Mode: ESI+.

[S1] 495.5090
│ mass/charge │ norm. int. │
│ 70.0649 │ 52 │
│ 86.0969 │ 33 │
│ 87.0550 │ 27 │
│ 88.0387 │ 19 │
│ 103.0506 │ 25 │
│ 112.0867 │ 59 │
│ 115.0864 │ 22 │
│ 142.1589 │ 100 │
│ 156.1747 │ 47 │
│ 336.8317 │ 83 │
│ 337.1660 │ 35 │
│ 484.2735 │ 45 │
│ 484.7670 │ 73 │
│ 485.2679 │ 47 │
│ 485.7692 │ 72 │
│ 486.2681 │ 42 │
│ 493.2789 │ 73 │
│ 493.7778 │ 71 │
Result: Fragments with one fitting formula: 156.1747 C10H22N+, 142.1589 C9H20N+, 115.0864 C5H11N2O+, 112.0867 C5H10N3+, 103.0506 C3H7N2O2+, 88.0387 C3H6NO2+, 87.0550 C3H7N2O+, 86.0969 C5H12N+, 70.0649 C4H8N+. No confident formula. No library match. Retention 6.8 min.

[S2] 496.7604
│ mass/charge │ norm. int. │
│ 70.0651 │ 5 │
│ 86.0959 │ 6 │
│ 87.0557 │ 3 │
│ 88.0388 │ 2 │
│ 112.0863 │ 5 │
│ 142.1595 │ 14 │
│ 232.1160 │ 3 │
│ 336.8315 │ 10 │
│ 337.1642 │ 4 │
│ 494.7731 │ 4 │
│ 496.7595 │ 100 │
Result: Fragments with one fitting formula: 142.1595 C9H20N+, 112.0863 C5H10N3+, 88.0388 C3H6NO2+, 87.0557 C3H7N2O+, 86.0959 C5H12N+, 70.0651 C4H8N+. No confident formula. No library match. Retention 6.8 min.

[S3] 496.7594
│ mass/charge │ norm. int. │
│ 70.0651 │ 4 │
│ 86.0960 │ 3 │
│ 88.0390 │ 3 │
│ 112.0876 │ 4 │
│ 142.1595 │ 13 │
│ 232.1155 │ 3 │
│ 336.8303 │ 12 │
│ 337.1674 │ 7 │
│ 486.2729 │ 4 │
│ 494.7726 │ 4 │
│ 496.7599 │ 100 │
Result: Fragments with one fitting formula: 142.1595 C9H20N+, 88.0390 C3H6NO2+, 86.0960 C5H12N+, 70.0651 C4H8N+. No confident formula. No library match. Retention 6.8 min.

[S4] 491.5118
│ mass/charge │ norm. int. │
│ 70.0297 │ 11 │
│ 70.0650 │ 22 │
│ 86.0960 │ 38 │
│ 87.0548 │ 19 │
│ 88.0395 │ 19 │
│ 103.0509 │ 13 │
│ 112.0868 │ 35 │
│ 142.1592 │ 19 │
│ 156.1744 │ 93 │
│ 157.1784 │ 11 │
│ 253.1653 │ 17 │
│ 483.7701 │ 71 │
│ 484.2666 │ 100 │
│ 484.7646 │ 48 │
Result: Fragments with one fitting formula: 156.1744 C10H22N+, 142.1592 C9H20N+, 112.0868 C5H10N3+, 88.0395 C3H6NO2+, 87.0548 C3H7N2O+, 86.0960 C5H12N+, 70.0650 C4H8N+. No confident formula. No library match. Retention 6.7 min.

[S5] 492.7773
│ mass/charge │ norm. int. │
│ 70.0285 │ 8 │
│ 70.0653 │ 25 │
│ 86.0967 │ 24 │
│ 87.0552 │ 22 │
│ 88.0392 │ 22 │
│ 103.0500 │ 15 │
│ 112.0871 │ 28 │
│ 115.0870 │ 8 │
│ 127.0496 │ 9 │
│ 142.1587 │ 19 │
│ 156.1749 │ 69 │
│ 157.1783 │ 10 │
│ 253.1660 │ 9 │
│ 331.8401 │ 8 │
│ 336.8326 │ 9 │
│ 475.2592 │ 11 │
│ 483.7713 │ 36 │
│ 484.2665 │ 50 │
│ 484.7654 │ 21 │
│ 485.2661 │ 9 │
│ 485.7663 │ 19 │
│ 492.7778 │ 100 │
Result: Fragments with one fitting formula: 156.1749 C10H22N+, 142.1587 C9H20N+, 127.0496 C5H7N2O2+, 115.0870 C5H11N2O+, 103.0500 C3H7N2O2+, 88.0392 C3H6NO2+, 87.0552 C3H7N2O+, 86.0967 C5H12N+, 70.0653 C4H8N+, 70.0285 C3H4NO+. No confident formula. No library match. Retention 6.7 min.

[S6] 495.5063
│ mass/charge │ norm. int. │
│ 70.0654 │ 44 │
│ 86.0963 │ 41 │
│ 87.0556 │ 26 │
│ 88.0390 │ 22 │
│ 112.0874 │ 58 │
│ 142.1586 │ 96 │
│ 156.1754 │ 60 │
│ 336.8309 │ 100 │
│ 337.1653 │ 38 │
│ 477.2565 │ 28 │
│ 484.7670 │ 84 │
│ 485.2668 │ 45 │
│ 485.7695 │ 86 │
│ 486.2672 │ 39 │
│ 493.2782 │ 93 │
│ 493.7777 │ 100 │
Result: Fragments with one fitting formula: 156.1754 C10H22N+, 142.1586 C9H20N+, 88.0390 C3H6NO2+, 87.0556 C3H7N2O+, 86.0963 C5H12N+, 70.0654 C4H8N+. No confident formula. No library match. Retention 6.8 min.

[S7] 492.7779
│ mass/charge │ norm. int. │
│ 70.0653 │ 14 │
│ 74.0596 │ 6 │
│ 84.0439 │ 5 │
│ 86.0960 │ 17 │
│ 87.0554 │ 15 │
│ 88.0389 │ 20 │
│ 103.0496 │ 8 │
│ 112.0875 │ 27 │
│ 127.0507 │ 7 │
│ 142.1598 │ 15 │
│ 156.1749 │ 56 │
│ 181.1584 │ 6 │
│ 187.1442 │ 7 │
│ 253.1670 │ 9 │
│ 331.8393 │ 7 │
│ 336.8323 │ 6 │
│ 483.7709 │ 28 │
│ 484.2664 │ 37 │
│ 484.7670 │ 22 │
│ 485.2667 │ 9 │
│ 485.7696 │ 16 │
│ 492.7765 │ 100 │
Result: Fragments with one fitting formula: 156.1749 C10H22N+, 142.1598 C9H20N+, 103.0496 C3H7N2O2+, 88.0389 C3H6NO2+, 87.0554 C3H7N2O+, 86.0960 C5H12N+, 84.0439 C4H6NO+, 74.0596 C3H8NO+, 70.0653 C4H8N+. No confident formula. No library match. Retention 6.7 min.

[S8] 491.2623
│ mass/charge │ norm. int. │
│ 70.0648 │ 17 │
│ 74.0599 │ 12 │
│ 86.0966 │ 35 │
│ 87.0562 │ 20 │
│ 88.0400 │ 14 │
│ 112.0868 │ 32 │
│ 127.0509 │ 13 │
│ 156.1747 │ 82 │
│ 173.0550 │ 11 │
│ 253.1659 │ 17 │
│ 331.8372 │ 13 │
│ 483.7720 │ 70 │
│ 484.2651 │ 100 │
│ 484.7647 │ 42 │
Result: Fragments with one fitting formula: 173.0550 C6H9N2O4+, 156.1747 C10H22N+, 112.0868 C5H10N3+, 88.0400 C3H6NO2+, 86.0966 C5H12N+, 74.0599 C3H8NO+, 70.0648 C4H8N+. No confident formula. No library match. Retention 6.7 min.

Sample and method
Organism: Pseudoalteromonas
Instrument: impact II
Extract: dried (lyophilized) material
Material: bacterial culture from coral isolate
Keywords: microbeMAAST, Burkholderia, Virbrio
Accession: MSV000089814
